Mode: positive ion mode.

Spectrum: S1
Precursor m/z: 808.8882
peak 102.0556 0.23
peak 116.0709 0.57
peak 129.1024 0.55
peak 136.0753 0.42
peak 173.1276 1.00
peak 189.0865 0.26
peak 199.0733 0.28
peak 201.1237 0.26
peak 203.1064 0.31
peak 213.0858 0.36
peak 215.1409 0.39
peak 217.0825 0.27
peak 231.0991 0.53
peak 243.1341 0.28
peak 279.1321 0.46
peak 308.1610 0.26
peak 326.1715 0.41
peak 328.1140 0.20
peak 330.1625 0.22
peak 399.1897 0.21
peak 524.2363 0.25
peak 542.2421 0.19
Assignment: Low-mass fragments fit 116.0709 C5H10NO2+, 102.0556 C4H8NO2+. No confident formula. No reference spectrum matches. Observed at 3.2 min.

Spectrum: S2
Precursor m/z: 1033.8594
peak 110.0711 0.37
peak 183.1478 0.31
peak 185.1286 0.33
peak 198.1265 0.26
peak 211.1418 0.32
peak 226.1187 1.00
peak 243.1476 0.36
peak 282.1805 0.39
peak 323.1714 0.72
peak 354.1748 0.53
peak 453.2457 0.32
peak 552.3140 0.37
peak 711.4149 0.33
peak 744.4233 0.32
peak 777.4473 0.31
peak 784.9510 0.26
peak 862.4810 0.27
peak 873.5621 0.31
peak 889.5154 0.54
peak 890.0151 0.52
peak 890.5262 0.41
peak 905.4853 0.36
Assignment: Low-mass fragments fit 110.0711 C5H8N3+. Often a marker: 110.0711 (histidine immonium); isomers are possible. No confident formula. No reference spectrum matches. Observed at 4.6 min.

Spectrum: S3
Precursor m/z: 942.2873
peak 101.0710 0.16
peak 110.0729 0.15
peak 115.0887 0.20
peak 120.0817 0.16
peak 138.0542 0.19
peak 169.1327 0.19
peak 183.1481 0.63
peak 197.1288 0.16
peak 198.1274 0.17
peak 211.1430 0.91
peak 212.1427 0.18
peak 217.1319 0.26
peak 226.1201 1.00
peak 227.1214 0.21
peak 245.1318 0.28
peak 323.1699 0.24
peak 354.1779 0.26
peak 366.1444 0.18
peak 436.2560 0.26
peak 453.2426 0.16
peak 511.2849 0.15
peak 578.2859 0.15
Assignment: Low-mass fragments fit 120.0817 C8H10N+, 101.0710 C4H9N2O+. Often a marker: 120.0817 (phenylalanine immonium); isomers are possible. No confident formula. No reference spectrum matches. Observed at 5.0 min.

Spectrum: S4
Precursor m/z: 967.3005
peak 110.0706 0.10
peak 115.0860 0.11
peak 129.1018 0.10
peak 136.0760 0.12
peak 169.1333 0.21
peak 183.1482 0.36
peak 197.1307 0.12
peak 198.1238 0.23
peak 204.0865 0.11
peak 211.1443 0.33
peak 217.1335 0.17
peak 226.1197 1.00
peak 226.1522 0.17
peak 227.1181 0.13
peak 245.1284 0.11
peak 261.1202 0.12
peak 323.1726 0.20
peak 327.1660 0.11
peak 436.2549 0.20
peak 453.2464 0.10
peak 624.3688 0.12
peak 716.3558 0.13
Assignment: Low-mass fragments fit 136.0760 C8H10NO+, 115.0860 C5H11N2O+. No confident formula. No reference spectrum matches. Observed at 5.0 min.

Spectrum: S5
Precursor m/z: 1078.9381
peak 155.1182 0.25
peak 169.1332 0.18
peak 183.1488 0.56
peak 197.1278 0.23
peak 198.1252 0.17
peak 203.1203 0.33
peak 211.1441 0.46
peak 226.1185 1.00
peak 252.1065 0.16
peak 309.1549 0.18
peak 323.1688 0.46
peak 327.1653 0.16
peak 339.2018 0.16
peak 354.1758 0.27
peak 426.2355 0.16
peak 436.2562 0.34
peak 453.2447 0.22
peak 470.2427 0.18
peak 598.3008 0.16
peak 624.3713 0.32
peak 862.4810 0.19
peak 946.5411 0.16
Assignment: Low-mass fragments fit 155.1182 C8H15N2O+. No confident formula. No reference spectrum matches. Observed at 5.1 min.

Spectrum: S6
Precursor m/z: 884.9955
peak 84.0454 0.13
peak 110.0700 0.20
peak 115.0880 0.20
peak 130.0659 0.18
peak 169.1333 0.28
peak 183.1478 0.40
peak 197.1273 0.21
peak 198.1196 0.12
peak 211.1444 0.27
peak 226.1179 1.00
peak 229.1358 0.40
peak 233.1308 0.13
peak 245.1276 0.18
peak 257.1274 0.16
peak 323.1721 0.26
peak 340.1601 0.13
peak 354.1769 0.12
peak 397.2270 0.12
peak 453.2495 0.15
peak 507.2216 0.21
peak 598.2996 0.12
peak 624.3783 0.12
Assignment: Low-mass fragments fit 130.0659 C9H8N+, 84.0454 C4H6NO+. Often a marker: 130.0659 (indole methylene); isomers are possible. No confident formula. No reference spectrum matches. Observed at 5.1 min.

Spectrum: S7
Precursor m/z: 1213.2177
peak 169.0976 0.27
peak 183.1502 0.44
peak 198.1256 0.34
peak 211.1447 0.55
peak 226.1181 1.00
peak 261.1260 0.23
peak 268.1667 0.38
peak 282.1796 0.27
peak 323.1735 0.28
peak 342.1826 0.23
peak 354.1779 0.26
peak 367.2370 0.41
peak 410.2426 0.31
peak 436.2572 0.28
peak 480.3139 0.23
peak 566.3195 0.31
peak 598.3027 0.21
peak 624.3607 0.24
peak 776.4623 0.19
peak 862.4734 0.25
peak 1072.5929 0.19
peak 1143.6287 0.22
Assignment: Low-mass fragments fit 169.0976 C8H13N2O2+. No confident formula. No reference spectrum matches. Observed at 5.3 min.

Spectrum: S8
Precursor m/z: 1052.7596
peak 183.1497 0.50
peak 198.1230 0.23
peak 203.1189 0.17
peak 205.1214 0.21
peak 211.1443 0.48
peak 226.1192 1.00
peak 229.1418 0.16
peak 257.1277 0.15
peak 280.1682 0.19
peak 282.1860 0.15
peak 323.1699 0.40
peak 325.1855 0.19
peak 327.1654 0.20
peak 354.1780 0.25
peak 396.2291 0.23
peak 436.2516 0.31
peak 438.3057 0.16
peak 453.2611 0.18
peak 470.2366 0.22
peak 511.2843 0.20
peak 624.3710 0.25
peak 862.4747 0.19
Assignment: No confident formula. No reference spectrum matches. Observed at 5.5 min.

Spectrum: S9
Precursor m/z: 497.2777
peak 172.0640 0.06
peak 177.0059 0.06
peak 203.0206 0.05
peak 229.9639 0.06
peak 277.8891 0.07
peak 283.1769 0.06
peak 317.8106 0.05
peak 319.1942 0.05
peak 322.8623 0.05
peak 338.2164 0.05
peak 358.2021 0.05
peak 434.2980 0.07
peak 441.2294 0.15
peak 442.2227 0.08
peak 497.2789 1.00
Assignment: Ion formula C28H43NaO4P+; adduct and structure open. This ion alone may not settle the call. Observed at 8.2 min.

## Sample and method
Source: Homo sapiens
Instrument: maXis
Extract: methanol-water (4:1)
Material: breast milk
Clinical group: healthy
Method: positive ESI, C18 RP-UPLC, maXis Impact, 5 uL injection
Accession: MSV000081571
